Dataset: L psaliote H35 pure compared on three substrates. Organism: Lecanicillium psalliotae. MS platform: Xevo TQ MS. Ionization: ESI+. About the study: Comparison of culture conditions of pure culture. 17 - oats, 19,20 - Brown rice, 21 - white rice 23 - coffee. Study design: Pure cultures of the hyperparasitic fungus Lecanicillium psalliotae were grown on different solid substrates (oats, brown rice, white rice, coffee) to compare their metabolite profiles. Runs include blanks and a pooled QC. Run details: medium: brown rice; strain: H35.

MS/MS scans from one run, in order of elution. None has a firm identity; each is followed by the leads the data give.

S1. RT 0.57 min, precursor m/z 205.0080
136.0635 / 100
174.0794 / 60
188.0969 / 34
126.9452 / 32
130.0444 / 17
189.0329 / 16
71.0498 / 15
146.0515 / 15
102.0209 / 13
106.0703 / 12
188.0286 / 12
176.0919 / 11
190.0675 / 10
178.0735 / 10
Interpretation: No confident match or formula.

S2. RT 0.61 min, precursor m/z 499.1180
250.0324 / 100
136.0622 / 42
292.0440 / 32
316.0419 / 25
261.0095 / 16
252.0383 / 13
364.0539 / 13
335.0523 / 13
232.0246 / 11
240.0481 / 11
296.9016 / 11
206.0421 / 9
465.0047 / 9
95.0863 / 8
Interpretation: Low-mass fragments fit 136.0622 C5H6N5+, 95.0863 C7H11+.

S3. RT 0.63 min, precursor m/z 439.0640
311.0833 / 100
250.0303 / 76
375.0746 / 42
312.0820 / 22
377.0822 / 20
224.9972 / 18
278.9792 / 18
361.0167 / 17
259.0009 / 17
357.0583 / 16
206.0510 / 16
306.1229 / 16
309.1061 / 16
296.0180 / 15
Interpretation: Neutral losses: C6H6 to 361.0167, C6H12O6 to 259.0009.

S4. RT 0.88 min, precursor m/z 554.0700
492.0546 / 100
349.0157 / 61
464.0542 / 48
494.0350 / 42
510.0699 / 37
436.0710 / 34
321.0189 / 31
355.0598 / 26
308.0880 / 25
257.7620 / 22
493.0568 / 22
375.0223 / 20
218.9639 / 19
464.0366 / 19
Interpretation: Candidate ion formulas, none certain: C25H20N3O8S2+ (92% of fragment height).

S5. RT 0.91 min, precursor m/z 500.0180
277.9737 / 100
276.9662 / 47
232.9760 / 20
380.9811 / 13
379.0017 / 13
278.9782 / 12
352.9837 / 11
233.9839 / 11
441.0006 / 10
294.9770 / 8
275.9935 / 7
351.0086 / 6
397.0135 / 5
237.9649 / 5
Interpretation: Likely inorganic or metal-containing ion. Estimated probability 0.80.

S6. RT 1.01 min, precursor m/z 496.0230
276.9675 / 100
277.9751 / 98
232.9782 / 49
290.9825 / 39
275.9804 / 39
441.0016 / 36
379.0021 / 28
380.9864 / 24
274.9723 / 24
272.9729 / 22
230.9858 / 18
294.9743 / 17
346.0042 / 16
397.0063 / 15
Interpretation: Likely inorganic or metal-containing ion. Estimated probability 0.80.

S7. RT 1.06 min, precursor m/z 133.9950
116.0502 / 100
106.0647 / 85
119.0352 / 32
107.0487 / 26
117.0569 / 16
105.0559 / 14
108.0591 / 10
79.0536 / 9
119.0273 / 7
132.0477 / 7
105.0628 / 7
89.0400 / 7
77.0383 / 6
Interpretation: Not annotated.

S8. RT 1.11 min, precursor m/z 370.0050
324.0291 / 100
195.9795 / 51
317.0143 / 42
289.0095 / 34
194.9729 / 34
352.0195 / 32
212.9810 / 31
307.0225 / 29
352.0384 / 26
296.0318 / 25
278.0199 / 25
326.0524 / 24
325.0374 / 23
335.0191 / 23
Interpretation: Probably not a sample metabolite as such: iron adduct ion, FeC13H16NO6S+. A better scan would help confirm this. Estimated probability 0.79.

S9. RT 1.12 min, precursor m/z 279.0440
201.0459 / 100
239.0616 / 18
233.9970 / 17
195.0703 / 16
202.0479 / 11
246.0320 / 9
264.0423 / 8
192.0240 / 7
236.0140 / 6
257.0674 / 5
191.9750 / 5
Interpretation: Candidate ion formulas, none certain: C12H11N2O4S+ (43% of fragment height).

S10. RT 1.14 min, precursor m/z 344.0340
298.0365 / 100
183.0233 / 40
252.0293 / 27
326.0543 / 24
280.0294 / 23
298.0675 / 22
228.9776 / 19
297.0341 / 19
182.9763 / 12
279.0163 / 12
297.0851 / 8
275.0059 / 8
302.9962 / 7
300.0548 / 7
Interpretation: Likely metal adduct ion. Estimated probability 0.52.

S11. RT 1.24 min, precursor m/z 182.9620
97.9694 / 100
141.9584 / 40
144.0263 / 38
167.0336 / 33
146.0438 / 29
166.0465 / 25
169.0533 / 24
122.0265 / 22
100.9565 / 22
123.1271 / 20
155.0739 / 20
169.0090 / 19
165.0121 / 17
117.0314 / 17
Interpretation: Not annotated.

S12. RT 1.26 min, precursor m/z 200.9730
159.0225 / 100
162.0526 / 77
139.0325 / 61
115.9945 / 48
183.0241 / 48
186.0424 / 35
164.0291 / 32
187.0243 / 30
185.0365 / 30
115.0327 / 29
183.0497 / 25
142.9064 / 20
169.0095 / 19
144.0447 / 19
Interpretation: Unassigned.

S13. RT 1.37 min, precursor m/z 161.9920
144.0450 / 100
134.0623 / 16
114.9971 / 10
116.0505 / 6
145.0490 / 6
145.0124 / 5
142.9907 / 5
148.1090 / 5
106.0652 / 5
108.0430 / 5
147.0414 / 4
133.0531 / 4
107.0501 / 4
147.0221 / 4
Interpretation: Unknown.

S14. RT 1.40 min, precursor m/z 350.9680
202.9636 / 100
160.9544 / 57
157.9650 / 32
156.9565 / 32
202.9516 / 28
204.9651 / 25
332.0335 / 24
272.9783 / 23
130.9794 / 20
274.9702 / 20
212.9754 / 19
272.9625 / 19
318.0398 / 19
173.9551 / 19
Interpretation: Likely inorganic or metal-containing ion. Estimated probability 0.65.

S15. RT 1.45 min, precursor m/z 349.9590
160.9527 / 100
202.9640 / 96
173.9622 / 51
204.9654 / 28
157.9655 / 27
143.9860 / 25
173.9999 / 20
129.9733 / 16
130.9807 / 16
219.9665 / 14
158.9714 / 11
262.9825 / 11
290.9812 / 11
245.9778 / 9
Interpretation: Likely inorganic or metal-containing ion. Estimated probability 0.80.

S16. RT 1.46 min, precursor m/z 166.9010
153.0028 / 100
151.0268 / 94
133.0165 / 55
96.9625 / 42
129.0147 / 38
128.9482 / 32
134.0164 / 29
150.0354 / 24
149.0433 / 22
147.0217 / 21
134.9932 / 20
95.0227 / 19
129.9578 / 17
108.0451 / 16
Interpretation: Unassigned.

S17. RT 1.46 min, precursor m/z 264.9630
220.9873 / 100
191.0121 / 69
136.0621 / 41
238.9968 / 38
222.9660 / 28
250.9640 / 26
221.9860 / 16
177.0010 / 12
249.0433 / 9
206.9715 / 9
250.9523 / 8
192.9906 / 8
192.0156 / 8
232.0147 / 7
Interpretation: Likely inorganic or metal-containing ion. Estimated probability 0.80.

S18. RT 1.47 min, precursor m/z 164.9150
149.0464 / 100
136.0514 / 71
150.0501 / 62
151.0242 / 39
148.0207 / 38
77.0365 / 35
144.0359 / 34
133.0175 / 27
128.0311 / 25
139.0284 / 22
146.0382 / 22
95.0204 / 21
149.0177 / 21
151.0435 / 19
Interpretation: Not annotated.

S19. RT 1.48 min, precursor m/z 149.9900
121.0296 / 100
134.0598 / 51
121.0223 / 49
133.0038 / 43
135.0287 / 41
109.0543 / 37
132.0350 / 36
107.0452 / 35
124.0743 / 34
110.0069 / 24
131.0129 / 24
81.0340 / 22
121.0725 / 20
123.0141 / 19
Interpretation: Unassigned.

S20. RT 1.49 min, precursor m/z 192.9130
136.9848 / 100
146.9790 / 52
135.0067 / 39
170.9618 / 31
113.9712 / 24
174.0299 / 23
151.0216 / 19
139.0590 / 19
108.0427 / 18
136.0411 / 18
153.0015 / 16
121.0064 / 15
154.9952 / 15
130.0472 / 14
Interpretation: No annotation.

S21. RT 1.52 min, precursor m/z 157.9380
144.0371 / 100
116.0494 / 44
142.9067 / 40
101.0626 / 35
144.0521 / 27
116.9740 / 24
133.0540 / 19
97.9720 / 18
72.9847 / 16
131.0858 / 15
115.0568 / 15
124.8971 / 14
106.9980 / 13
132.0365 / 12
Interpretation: No annotation.

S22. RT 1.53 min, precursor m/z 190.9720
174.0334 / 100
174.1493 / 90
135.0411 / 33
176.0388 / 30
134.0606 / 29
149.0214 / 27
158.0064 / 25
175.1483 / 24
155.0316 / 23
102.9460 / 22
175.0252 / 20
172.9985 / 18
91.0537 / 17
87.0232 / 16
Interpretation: No confident match or formula.

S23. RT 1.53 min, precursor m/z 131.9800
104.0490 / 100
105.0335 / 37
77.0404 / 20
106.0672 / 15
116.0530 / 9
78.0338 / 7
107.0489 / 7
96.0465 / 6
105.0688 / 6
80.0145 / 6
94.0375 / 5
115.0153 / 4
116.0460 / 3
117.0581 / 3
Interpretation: Unassigned.

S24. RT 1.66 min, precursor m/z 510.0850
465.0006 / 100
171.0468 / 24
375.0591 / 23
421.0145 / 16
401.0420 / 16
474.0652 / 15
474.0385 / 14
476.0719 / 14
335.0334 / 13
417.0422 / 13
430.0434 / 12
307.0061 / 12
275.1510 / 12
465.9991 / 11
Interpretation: Neutral losses: 2 H2O to 474.0652, C8H13NO5 to 307.0061.

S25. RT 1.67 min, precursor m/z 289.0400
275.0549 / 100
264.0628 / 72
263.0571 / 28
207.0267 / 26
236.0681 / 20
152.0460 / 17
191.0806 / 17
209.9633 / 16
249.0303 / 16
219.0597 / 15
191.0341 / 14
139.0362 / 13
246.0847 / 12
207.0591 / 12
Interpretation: Not annotated.

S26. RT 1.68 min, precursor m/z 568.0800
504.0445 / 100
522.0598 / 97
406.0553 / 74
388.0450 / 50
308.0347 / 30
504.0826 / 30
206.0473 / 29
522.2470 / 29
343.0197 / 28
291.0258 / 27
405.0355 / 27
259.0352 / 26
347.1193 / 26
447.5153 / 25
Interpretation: No annotation.

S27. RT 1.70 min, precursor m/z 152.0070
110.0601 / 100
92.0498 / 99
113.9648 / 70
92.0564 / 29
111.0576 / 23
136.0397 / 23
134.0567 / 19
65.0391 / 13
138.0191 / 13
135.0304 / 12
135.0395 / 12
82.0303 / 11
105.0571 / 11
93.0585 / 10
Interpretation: Unknown.

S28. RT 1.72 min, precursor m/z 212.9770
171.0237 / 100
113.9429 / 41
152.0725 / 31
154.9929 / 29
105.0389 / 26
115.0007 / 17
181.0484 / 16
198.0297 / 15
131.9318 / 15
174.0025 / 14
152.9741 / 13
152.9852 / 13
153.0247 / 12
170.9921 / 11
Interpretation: Neutral losses: H3PO4 to 115.0007.

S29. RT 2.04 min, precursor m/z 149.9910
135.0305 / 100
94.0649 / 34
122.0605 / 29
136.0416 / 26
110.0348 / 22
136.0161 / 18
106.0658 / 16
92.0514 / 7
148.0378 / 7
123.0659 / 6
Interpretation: Not annotated.
